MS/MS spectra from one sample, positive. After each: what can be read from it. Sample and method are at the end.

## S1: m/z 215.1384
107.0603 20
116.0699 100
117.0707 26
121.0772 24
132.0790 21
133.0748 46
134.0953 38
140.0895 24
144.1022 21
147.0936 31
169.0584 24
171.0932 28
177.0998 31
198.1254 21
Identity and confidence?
Best ion formula, uncertain: C10H19N2O3+. tR 33 s.

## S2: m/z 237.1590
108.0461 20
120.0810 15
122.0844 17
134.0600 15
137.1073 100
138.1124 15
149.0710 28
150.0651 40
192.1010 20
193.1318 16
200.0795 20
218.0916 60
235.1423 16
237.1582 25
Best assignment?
Losses from the precursor: C2H7N to 192.1010. Best ion formula, uncertain: C13H21N2O2+. This scan alone may not settle the call. tR 47 s.

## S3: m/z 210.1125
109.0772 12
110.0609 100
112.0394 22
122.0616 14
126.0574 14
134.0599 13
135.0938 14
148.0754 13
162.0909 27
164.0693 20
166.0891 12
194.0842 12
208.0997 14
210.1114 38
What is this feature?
Best ion formula, uncertain: C11H16NO3+. tR 30 s.

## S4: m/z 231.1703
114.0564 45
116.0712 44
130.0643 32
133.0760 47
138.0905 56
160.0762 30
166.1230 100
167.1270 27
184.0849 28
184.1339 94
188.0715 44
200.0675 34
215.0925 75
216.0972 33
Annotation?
Low-mass fragments fit 116.0712 C5H10NO2+. tR 54 s.

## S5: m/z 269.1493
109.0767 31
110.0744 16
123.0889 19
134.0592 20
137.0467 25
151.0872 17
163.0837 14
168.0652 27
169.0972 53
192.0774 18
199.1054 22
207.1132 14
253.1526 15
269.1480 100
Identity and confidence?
Likely formula C13H20N2O4 ([M+H]+, ion C13H21N2O4+). This scan alone may not settle the call. (p = 0.71). tR 34 s.

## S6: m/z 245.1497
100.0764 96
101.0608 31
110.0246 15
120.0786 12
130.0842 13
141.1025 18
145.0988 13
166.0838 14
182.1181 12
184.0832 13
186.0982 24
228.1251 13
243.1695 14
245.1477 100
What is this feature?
Low-mass fragments fit 141.1025 C7H13N2O+, 100.0764 C5H10NO+. tR 34 s.

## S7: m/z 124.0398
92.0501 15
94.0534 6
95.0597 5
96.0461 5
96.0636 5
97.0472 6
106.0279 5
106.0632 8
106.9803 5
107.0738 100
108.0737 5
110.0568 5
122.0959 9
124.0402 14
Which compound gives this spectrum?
Composition C6H6NO2+; not identified further. Much of the strong signal is not assigned to this ion. tR 24 s.

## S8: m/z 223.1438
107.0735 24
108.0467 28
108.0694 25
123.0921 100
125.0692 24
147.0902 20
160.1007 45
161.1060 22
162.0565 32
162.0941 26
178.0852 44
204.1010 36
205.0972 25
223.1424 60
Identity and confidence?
Best ion formula, uncertain: C12H19N2O2+. tR 30 s.

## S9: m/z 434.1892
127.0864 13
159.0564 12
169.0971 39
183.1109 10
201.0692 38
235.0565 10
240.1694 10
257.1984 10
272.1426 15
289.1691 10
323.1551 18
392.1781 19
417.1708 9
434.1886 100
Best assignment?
Losses from the precursor: C2H2O to 392.1781. Likely formula C17H31N5O4S2 ([M+H]+, ion C17H32N5O4S2+). (p = 0.81). tR 27 s.

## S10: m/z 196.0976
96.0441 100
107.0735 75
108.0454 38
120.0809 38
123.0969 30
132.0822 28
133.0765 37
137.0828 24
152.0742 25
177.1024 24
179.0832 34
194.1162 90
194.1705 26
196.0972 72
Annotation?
Losses from the precursor: CH2O2 + H2O to 132.0822. Low-mass fragments fit 120.0809 C8H10N+. tR 22 s.

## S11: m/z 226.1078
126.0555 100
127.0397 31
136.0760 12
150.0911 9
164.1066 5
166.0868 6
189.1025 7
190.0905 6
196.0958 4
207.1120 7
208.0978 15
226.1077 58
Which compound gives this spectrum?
Losses from the precursor: H2O to 208.0978. Likely formula C11H15NO4 ([M+H]+, ion C11H16NO4+). (p = 0.85). tR 42 s.

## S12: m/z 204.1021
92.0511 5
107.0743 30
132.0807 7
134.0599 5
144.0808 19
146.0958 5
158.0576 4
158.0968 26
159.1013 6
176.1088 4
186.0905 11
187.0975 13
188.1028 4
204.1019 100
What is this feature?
Losses from the precursor: CO to 176.1088, CH2O2 to 158.0968, C2H4O2 to 144.0808. Composition C12H14NO2+; not identified further. (p = 0.99). tR 27 s.
Structure candidates for C12H13NO2 [M+H]+, most likely first: Cc1ccc(Cc2ccc(CO)o2)cn1 (in silico): 0.11; none of these: 0.89

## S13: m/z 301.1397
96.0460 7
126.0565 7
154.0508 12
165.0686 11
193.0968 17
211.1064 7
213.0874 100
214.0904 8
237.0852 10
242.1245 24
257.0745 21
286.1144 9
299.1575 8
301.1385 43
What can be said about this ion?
Likely formula C13H20N2O6 ([M+H]+, ion C13H21N2O6+). Likely class: Carboxylic acids and derivatives. This scan alone may not settle the call. (p = 0.90). tR 28 s.
Structure candidates for C13H20N2O6 [M+H]+, most likely first: COC1=C(NC=CCO)CC(O)(CO)CC1=NCC(=O)O (in silico): 0.07; CC=CNC1=C(OC)C(=NCC(=O)O)C(O)C(O)(CO)C1 (in silico): 0.03; none of these: 0.90

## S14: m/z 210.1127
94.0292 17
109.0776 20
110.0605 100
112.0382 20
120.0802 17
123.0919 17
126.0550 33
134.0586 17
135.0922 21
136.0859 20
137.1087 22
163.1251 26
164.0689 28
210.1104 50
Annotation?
Best ion formula, uncertain: C11H16NO3+. tR 29 s.

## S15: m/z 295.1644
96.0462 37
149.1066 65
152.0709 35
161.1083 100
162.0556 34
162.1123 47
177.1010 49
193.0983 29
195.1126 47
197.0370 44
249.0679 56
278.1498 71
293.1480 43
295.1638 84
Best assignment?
Losses from the precursor: C6H10O4 to 149.1066. Best ion formula, uncertain: C15H23N2O4+. This scan alone may not settle the call. tR 49 s.

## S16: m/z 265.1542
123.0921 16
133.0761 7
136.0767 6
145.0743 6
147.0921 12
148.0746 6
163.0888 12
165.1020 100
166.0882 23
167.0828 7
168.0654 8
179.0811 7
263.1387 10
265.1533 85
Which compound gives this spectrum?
Best ion formula, uncertain: C14H21N2O3+. (p = 0.83). tR 39 s.

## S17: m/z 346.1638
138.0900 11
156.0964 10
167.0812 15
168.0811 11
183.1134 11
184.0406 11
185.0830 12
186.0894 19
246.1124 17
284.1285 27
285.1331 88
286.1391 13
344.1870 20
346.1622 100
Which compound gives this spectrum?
Best ion formula, uncertain: C19H24NO5+. tR 54 s.

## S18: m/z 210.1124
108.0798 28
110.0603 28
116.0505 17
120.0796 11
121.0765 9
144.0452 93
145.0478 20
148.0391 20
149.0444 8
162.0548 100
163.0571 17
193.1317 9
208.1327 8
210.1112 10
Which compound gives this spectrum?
Likely formula C11H15NO3 ([M+H]+, ion C11H16NO3+). (p = 0.71). tR 41 s.

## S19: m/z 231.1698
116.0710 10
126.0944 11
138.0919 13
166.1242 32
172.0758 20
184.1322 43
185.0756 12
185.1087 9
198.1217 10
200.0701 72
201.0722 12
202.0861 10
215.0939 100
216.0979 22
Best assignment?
Low-mass fragments fit 116.0710 C5H10NO2+. tR 47 s.

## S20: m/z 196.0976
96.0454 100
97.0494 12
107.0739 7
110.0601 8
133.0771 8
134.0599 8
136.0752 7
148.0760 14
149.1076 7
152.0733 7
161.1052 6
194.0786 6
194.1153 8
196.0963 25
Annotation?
Low-mass fragments fit 110.0601 C6H8NO+. tR 25 s.

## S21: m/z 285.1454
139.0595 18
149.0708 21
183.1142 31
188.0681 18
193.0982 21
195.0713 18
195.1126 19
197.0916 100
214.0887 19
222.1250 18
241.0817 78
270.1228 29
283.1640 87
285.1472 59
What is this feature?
Unassigned. tR 45 s.

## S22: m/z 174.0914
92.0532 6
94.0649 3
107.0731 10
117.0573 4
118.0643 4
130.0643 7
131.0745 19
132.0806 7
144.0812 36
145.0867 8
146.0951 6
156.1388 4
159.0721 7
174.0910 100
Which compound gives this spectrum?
Losses from the precursor: CH2O to 144.0812. Best ion formula, uncertain: C11H12NO+. (p = 0.86). tR 42 s.
Structure candidates for C11H11NO [M+H]+, most likely first: Pyroquilon, O=C1CCc2cccc3c2N1CC3: 0.26; none of these: 0.74

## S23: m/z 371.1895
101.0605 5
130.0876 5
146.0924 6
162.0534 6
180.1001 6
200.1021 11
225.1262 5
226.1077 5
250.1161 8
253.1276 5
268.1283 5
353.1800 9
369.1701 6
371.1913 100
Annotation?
Losses from the precursor: H2O to 353.1800. Low-mass fragments fit 101.0605 C5H9O2+. tR 46 s.

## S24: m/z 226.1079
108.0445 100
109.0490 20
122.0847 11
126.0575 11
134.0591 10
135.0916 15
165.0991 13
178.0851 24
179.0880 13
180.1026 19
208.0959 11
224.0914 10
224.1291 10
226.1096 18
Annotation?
Losses from the precursor: CH2O2 to 180.1026. Likely formula C11H15NO4 ([M+H]+, ion C11H16NO4+). This scan alone may not settle the call. (p = 0.75). tR 25 s.
Structure candidates for C11H15NO4 [M+H]+, most likely first: CCOc1ccc(NC(=O)C(O)CO)cc1 (in silico): 0.09; N-[4-(2,3-dihydroxypropoxy)phenyl]acetamide, CC(=O)Nc1ccc(OCC(O)CO)cc1: 0.04; CC(O)C(=O)Nc1ccc(OCCO)cc1 (in silico): 0.03; none of these: 0.84

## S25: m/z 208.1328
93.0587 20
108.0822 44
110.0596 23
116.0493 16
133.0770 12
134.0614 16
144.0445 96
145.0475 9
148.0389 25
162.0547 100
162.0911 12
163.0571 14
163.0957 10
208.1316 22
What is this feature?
Losses from the precursor: C2H6O to 162.0911. Composition C12H18NO2+; not identified further. This scan alone may not settle the call. Much of the strong signal is not assigned to this ion. tR 39 s.

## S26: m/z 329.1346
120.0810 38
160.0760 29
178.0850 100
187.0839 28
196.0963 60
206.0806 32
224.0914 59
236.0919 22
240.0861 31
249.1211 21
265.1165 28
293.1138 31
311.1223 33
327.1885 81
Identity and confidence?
Losses from the precursor: 2 H2O to 293.1138. Likely formula C14H20N2O7 ([M+H]+, ion C14H21N2O7+). (p = 0.85). tR 33 s.

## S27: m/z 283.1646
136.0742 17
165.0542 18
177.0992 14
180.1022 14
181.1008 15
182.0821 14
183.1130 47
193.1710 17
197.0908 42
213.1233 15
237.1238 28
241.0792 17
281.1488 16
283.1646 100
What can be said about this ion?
Losses from the precursor: C2H6O to 237.1238. Best ion formula, uncertain: C14H23N2O4+. This ion alone may not settle the call. tR 48 s.

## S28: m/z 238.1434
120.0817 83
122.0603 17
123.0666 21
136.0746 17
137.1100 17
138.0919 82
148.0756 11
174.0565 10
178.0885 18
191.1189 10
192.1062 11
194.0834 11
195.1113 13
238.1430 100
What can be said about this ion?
Best ion formula, uncertain: C13H20NO3+. tR 33 s.

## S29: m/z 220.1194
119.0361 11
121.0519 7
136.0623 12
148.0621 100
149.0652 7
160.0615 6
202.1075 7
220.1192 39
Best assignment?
[M+H]+ of C10H13N5O; best candidate, uncertain: Zeatin, CC(=CCNc1nc[nH]c2ncnc1-2)CO. (p = 0.58). tR 23 s.
Structure candidates for C10H13N5O [M+H]+, most likely first: Zeatin, CC(=CCNc1nc[nH]c2ncnc1-2)CO: 0.58; 3-ethyl-1-(7H-purin-6-yl)azetidin-3-ol, CCC1(O)CN(c2ncnc3nc[nH]c23)C1: 0.09; none of these: 0.33

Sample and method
Organism: Homo sapiens
MS platform: maXis
Sample: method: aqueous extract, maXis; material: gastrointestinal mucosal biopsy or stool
Study: Human dataset
Repository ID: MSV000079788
